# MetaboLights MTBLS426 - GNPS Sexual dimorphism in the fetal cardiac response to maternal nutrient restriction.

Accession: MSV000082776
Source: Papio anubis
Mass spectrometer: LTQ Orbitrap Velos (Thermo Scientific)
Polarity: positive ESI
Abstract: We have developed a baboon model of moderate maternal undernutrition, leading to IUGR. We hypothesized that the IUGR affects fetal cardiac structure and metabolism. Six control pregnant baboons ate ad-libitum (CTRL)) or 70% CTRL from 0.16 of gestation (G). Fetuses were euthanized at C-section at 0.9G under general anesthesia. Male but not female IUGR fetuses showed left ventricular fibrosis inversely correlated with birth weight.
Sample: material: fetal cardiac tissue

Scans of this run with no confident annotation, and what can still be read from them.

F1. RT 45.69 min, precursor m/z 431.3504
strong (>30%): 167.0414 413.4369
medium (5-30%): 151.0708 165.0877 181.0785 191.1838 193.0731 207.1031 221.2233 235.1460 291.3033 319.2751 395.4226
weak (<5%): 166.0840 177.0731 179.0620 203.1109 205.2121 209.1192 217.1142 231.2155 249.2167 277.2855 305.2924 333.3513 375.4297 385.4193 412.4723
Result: Ion formula C28H47O3+; adduct and structure open. This scan alone may not settle the call. Some main peaks are unassigned, so the spectrum may be mixed.

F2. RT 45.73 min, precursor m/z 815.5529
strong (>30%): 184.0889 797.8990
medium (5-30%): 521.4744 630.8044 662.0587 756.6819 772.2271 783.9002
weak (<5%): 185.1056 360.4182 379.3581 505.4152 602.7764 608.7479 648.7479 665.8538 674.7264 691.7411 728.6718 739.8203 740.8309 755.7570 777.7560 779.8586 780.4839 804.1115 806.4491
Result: Tentatively the lipid PS 37:4 (C43H76NO10P, [M+NH4]+).

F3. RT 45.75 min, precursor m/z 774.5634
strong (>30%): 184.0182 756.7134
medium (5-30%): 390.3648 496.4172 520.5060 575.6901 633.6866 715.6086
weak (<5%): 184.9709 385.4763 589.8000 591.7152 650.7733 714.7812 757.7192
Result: Ion formula probably C42H81NO9P+. Some main peaks are unassigned, so the spectrum may be mixed.

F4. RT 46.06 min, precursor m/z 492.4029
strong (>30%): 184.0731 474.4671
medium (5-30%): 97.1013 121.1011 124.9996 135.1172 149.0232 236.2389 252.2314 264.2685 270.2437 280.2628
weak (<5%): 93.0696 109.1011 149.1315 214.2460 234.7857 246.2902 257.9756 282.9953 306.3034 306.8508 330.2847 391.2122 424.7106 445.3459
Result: Low-mass fragments fit 135.1172 C10H15+, 121.1011 C9H13+, 97.1013 C7H13+.

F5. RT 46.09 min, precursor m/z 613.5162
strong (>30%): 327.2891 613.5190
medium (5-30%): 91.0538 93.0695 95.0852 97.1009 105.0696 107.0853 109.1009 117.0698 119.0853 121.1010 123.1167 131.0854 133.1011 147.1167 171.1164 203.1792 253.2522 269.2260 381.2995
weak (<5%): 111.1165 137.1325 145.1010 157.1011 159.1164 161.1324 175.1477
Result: Ion formula probably C40H69O4+.
Fragment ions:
- 613.5190 = C40H69O4+ (precursor)
- 381.2995 = C23H41O4+
- 327.2891 = C20H39O3+
- 269.2260 = C20H29+
- 253.2522 = C17H33O+
- 203.1792 = C15H23+
- 175.1477 = C13H19+
- 171.1164 = C13H15+
- 161.1324 = C12H17+
- 157.1011 = C12H13+
- 147.1167 = C11H15+
- 145.1010 = C11H13+
- 137.1325 = C10H17+
- 133.1011 = C10H13+
- 131.0854 = C10H11+
- 123.1167 = C9H15+
- 121.1010 = C9H13+
- 119.0853 = C9H11+
- 117.0698 = C9H9+
- 109.1009 = C8H13+
- 107.0853 = C8H11+
- 105.0696 = C8H9+
- 97.1009 = C7H13+
- 95.0852 = C7H11+
- 93.0695 = C7H9+
- 91.0538 = C7H7+

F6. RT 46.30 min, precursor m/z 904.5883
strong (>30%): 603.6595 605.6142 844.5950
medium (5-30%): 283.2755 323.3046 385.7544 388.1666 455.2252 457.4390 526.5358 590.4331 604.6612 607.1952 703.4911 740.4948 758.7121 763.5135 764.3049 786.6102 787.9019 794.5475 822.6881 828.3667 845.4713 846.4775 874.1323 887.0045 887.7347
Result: Tentatively the lipid PI 38:4 (C47H83O13P, [M+NH4]+).

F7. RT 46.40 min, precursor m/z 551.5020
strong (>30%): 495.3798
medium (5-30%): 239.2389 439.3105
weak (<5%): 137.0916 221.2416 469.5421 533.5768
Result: Ion formula C35H67O4+; adduct and structure open. This scan alone may not settle the call. Some main peaks are unassigned, so the spectrum may be mixed.

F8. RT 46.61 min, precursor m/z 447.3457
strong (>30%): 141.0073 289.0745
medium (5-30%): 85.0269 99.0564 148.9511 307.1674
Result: Ion formula probably C28H47O4+. This scan alone may not settle the call. Some main peaks are unassigned, so the spectrum may be mixed.

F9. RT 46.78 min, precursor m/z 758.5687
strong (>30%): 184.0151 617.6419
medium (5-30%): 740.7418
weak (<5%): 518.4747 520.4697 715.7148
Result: C42H81NO8P+; most likely C42H80NO8P as [M+H]+. No structure assigned. Confidence 0.72.
Fragment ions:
- 184.0151 = C7H7NO3P+

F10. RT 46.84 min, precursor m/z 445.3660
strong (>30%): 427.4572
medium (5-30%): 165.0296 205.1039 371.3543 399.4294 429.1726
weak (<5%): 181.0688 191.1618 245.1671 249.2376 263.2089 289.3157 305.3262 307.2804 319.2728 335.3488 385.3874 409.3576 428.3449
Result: Ion formula C29H49O3+; adduct and structure open. This scan alone may not settle the call. Some main peaks are unassigned, so the spectrum may be mixed.

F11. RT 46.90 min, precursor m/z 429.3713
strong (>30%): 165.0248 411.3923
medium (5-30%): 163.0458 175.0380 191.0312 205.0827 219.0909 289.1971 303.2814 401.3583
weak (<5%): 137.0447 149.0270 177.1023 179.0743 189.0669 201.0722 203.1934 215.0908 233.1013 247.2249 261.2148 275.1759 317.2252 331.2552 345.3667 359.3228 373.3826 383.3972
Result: Ion formula C29H49O2+; adduct and structure open. This scan alone may not settle the call. Some main peaks are unassigned, so the spectrum may be mixed.

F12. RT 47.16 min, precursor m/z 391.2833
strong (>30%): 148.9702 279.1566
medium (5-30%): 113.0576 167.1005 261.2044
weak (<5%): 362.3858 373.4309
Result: Ion formula probably C24H39O4+. Some main peaks are unassigned, so the spectrum may be mixed.

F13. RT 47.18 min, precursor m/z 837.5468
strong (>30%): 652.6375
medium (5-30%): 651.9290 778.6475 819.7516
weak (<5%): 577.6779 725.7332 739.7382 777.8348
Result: Ion formula probably C43H82O13P+. This ion alone may not settle the call. Some main peaks are unassigned, so the spectrum may be mixed.

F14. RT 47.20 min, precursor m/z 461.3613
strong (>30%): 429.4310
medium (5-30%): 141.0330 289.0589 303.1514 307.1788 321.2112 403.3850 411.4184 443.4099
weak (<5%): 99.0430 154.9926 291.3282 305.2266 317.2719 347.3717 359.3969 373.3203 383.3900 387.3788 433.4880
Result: Ion formula probably C29H49O4+. This scan alone may not settle the call. Some main peaks are unassigned, so the spectrum may be mixed.

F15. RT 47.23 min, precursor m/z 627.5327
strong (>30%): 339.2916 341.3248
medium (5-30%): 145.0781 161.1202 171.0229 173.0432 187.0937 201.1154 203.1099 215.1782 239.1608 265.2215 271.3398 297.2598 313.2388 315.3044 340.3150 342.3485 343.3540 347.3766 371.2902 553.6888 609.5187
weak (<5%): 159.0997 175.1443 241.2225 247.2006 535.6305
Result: Ion formula C41H71O4+; adduct and structure open. This scan alone may not settle the call.

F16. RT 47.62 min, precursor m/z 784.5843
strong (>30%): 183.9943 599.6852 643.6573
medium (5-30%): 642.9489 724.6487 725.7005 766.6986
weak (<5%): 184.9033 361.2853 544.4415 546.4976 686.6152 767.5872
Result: Tentatively the lipid PC 36:3 (C44H82NO8P, [M+H]+). Some main peaks are unassigned, so the spectrum may be mixed.

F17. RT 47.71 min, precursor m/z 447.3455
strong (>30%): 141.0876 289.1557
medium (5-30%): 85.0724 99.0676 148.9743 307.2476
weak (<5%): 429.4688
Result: Ion formula probably C28H47O4+. Some main peaks are unassigned, so the spectrum may be mixed.

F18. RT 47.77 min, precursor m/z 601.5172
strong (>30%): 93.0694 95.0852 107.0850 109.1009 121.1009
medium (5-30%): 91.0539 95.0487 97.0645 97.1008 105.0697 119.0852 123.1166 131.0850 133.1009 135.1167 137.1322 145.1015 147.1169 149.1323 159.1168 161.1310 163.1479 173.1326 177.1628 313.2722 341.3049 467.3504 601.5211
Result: C39H69O4+; most likely C39H70O5 as [M+H-H2O]+. No structure assigned. Confidence 0.78.
Fragment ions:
- 601.5211 = C39H69O4+ (precursor)
- 341.3049 = C21H41O3+
- 313.2722 = C19H37O3+
- 177.1628 = C13H21+
- 173.1326 = C13H17+
- 163.1479 = C12H19+
- 159.1168 = C12H15+
- 149.1323 = C11H17+
- 147.1169 = C11H15+
- 145.1015 = C11H13+
- 137.1322 = C10H17+
- 135.1167 = C10H15+
- 133.1009 = C10H13+
- 131.0850 = C10H11+
- 123.1166 = C9H15+
- 121.1009 = C9H13+
- 119.0852 = C9H11+
- 109.1009 = C8H13+
- 107.0850 = C8H11+
- 105.0697 = C8H9+
- 97.1008 = C7H13+
- 97.0645 = C6H9O+
- 95.0852 = C7H11+
- 95.0487 = C6H7O+
- 93.0694 = C7H9+
- 91.0539 = C7H7+

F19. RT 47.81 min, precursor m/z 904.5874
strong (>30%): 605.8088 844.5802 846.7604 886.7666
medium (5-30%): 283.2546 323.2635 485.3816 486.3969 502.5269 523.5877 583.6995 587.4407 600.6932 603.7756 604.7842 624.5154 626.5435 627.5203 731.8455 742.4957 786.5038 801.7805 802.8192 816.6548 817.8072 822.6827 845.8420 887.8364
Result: Ion formula probably C47H87NO13P+. Some main peaks are unassigned, so the spectrum may be mixed.
